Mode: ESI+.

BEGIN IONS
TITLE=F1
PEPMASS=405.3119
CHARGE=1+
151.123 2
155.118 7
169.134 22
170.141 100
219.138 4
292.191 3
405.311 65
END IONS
Ranked ion formulas (unconfirmed): C24H41N2O3+, score 0.72. Top candidate: [M+H]+ of C24H40N2O3. If C24H41N2O3+: fragment formulas: 219.138 C14H19O2+, 169.134 C9H17N2O+, 155.118 C8H15N2O+. tR 13.5 min.

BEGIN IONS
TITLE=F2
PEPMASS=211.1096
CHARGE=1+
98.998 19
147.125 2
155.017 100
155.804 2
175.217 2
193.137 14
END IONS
Tentative composition C8H20O4P+. A better scan would help confirm this. Much of the strong signal is not assigned to this ion. tR 13.6 min.

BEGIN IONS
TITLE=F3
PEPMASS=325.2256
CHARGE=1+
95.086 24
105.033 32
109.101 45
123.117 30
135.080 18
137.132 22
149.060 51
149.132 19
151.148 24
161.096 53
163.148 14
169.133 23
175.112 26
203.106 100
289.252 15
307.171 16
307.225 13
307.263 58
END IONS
Small ions: 163.148 C12H19+, 151.148 C11H19+, 149.132 C11H17+, 137.132 C10H17+, 123.117 C9H15+, 109.101 C8H13+, 95.086 C7H11+. tR 13.6 min.

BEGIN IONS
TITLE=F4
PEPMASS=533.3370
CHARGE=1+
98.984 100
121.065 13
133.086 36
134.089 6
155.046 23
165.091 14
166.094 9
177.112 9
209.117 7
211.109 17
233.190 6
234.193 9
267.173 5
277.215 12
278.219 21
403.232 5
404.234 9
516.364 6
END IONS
Tentative composition C24H55O8P2+. (p = 0.81). tR 13.7 min.
Peaks:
277.215 C18H29O2+
233.190 C16H25O+
211.109 C8H20O4P+
209.117 C12H17O3+
177.112 C8H17O4+
165.091 C10H13O2+
155.046 C4H12O4P+
133.086 C6H13O3+
121.065 C8H9O+
98.984 H4O4P+

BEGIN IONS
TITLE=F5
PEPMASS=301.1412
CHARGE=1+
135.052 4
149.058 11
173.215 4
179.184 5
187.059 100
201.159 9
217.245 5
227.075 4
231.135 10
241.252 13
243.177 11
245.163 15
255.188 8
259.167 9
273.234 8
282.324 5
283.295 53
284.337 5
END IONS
Ion formula C16H22NaO4+; adduct and structure open. A better scan would help confirm this. tR 13.9 min.

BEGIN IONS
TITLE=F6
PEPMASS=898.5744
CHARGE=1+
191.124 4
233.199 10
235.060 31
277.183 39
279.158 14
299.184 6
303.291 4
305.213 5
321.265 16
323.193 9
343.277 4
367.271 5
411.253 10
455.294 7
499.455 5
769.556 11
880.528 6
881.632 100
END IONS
Ion formula C44H84NO17+; adduct and structure open. A better scan would help confirm this. (p = 0.95). tR 14.0 min.
Peaks:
455.294 C32H39O2+
411.253 C26H35O4+
367.271 C18H39O7+
321.265 C17H37O5+
305.213 C19H29O3+
303.291 C18H39O3+
299.184 C16H27O5+
279.158 C16H23O4+
277.183 C20H23N+•
235.060 C12H11O5+

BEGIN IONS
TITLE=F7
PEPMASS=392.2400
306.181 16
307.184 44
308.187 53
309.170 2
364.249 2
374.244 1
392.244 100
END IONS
Ranked ion formulas (unconfirmed): C17H34N3O7+, score 0.09. tR 14.1 min.

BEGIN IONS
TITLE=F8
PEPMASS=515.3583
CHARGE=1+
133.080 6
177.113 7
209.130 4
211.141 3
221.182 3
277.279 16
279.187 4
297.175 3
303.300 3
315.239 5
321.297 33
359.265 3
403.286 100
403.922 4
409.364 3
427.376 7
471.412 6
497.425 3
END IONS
[M+H]+ of C28H50O8; best candidate, uncertain: CC(C)(C)CC(C)(C)c1ccc(OCCOCCOCCOCCOCCOCCOCCO)cc1. A better scan would help confirm this. (p = 0.61). tR 14.1 min.
Peaks:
427.376 C26H51O4+
403.286 C25H39O4+
Chance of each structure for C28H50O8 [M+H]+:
0.61 CC(C)(C)CC(C)(C)c1ccc(OCCOCCOCCOCCOCCOCCOCCO)cc1
0.03 CCCCCCCCc1ccc(OCCOCCOCCOCCOCCOCCOCCO)cc1
0.36 other

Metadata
Organism: Homo sapiens
Instrument: LTQ Orbitrap Velos
Treatment: mock infection (control)
Time: 36 h
Material: primary lung fibroblasts
Method: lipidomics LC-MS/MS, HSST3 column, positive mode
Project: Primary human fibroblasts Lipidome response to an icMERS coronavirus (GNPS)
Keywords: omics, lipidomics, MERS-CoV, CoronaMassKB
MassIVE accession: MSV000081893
